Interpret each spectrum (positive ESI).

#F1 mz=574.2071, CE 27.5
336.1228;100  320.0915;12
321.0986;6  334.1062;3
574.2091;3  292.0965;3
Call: Formula candidates: C32H32NO9+ (score 0.61, explains 100%). The first would be C32H31NO9 as [M+H]+. Assuming C32H32NO9+: fragment formulas: 336.1228 C20H18NO4+, 320.0915 C19H14NO4+. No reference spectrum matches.

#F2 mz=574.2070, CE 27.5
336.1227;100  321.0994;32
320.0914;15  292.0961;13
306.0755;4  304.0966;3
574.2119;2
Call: Formula candidates: C32H32NO9+ (score 0.59, explains 100%). The first would be C32H31NO9 as [M+H]+. Assuming C32H32NO9+: fragment formulas: 336.1227 C20H18NO4+, 320.0914 C19H14NO4+, 306.0755 C18H12NO4+, 292.0961 C18H14NO3+. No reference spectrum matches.

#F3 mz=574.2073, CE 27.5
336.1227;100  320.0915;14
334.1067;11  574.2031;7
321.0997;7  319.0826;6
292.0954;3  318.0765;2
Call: Formula candidates: C32H32NO9+ (score 0.56, explains 95%). The first would be C32H31NO9 as [M+H]+. Assuming C32H32NO9+: fragment formulas: 336.1227 C20H18NO4+, 334.1067 C20H16NO4+, 320.0915 C19H14NO4+, 319.0826 C16H15O7+. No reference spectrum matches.

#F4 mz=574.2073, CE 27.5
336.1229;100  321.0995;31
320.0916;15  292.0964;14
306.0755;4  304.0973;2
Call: Formula candidates: C32H32NO9+ (score 0.59, explains 100%). The first would be C32H31NO9 as [M+H]+. Assuming C32H32NO9+: fragment formulas: 336.1229 C20H18NO4+, 320.0916 C19H14NO4+, 306.0755 C18H12NO4+, 292.0964 C18H14NO3+. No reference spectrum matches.

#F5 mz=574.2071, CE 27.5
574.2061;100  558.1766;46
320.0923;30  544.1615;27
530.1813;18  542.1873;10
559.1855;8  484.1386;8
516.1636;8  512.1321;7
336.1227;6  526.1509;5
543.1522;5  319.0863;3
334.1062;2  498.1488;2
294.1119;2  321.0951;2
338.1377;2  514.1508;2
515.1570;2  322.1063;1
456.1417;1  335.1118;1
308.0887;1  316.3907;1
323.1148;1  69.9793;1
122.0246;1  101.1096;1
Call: Tentative composition C32H32NO9+. Class: Pyrroles.
Peak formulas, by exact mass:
294.1119 = C18H16NO3+
320.0923 = C19H14NO4+
336.1227 = C20H18NO4+
338.1377 = C20H20NO4+
484.1386 = C28H22NO7+
516.1636 = C29H26NO8+
526.1509 = C30H24NO8+
530.1813 = C30H28NO8+
544.1615 = C30H26NO9+
558.1766 = C31H28NO9+
559.1855 = C31H29NO9+•
574.2061 = C32H32NO9+ precursor

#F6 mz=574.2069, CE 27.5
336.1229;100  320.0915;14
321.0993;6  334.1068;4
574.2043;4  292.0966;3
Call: Formula candidates: C32H32NO9+ (score 0.62, explains 100%). The first would be C32H31NO9 as [M+H]+. Assuming C32H32NO9+: assigned ions: 336.1229 C20H18NO4+, 320.0915 C19H14NO4+. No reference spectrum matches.

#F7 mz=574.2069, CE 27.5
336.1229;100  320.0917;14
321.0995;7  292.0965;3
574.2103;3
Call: Formula candidates: C32H32NO9+ (score 0.61, explains 100%). Assuming C32H32NO9+: peaks explained: 336.1229 C20H18NO4+, 320.0917 C19H14NO4+. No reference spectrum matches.

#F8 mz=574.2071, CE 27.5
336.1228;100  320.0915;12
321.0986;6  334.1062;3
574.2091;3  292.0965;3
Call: Formula candidates: C32H32NO9+ (score 0.61, explains 100%). The first would be C32H31NO9 as [M+H]+. Assuming C32H32NO9+: fragments: 336.1228 C20H18NO4+, 320.0915 C19H14NO4+. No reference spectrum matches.

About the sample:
Species named by the depositors: Coptis chinensis
MS platform: Q Exactive
Dataset: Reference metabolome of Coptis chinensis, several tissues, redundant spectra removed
